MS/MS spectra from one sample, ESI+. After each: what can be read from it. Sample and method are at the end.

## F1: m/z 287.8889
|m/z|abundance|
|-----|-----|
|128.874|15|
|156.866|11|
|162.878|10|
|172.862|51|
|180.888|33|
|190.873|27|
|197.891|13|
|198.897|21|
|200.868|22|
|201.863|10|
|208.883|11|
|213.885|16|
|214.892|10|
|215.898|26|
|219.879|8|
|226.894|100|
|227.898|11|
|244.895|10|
Likely inorganic or metal-containing ion. Confidence 0.80. Observed at 804 s.

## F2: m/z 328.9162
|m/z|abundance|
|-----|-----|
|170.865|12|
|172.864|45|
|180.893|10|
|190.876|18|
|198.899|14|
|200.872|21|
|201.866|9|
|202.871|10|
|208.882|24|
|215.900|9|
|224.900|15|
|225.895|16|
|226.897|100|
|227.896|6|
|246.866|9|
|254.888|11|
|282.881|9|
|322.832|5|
Likely inorganic or metal-containing ion. Confidence 0.80. Observed at 806 s.

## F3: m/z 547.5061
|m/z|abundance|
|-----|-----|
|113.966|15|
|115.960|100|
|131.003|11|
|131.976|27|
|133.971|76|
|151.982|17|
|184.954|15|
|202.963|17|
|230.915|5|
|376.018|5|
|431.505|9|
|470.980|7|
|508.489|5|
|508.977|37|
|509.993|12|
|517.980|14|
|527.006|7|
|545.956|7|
Likely inorganic or metal-containing ion. Confidence 0.65. Observed at 813 s.

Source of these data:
MS platform: maXis
Study design: Newly discovered amino acid conjugated bile acids produced by the microbiome are characterised.
Run details: run type: standard; dilution: 1 in 50; material: muricholic acid leucine conjugate standard
Title: Novel Conjugate Bile Acids
